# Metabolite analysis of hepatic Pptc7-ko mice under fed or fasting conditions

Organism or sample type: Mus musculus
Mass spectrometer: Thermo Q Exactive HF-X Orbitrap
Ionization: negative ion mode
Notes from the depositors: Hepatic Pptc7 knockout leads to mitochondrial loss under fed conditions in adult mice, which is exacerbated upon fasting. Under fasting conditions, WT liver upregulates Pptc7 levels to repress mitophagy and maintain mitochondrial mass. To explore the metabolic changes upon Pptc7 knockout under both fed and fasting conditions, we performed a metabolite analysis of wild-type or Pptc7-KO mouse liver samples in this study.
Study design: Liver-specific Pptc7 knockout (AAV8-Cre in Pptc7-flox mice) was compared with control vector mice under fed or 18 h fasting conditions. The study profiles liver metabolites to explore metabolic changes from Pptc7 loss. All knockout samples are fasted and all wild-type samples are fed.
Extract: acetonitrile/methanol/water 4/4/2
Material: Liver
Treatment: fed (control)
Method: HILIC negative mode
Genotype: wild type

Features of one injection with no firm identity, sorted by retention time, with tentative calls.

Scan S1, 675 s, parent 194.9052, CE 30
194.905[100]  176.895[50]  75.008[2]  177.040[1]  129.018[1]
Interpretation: Reads as inorganic or metal-containing ion. A better scan would help confirm this. Estimated probability 0.78.

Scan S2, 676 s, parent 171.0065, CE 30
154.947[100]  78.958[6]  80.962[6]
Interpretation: Reads as inorganic or metal-containing ion. Estimated probability 0.80.

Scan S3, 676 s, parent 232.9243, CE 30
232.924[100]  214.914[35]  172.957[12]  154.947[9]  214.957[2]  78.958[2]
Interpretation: Reads as inorganic or metal-containing ion. Estimated probability 0.80.

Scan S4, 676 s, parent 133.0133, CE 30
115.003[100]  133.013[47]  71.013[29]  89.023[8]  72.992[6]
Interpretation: [M-H]- of C4H6O5; probably Malic acid, O=C(O)CC(O)C(=O)O or a near isomer. Estimated probability 0.82.
Ranked candidates for C4H6O5 [M-H]-: Malic acid, O=C(O)CC(O)C(=O)O (36%) | 2,3-dihydroxy-4-oxobutanoic acid, O=CC(O)C(O)C(=O)O (9%) | 2,4,4-trihydroxybut-3-enoic acid, O=C(O)C(O)C=C(O)O (8%) | 3,4,4-trihydroxybut-2-enoic acid, O=C(O)C=C(O)C(O)O (4%) | not listed (43%)
Peak formulas, by exact mass: 133.013 C4H5O5- precursor | 115.003 C4H3O4- (H2O lost) | 89.023 C3H5O3- (CO2 lost) | 72.992 C2HO3- (C2H4O2 lost) | 71.013 C3H3O2- (CH2O3 lost)

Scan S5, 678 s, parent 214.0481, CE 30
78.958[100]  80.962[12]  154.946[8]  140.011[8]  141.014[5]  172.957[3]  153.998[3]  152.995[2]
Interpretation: Likely glycerol-3-phosphoethanolamine, NCCOP(=O)(O)OCC(O)CO (C5H14NO6P, [M-H]-). Estimated probability 0.75.
Ranked candidates for C5H14NO6P [M-H]-: glycerol-3-phosphoethanolamine, NCCOP(=O)(O)OCC(O)CO (75%) | NCCOP(=O)(O)OC(CO)CO (in silico) (3%) | not listed (22%)
Peak formulas, by exact mass: 140.011 C2H7NO4P- phosphoethanolamine | 78.958 O3P- metaphosphate

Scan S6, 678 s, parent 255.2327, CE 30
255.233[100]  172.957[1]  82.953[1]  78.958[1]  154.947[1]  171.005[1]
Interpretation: The ion is C16H31O2-.

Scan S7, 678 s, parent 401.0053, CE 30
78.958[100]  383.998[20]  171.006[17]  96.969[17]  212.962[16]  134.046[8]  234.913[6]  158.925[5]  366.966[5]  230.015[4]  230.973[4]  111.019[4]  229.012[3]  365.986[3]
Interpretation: Reads as inorganic or metal-containing ion. Estimated probability 0.80. The spectrum may be mixed.

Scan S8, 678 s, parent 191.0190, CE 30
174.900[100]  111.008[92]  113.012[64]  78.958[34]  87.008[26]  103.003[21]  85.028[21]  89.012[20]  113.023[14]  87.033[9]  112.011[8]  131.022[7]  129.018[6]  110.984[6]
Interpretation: C6H7O7-; most likely C6H8O7 as [M-H]-. No structure assigned. Much of the strong signal is not assigned to this ion.
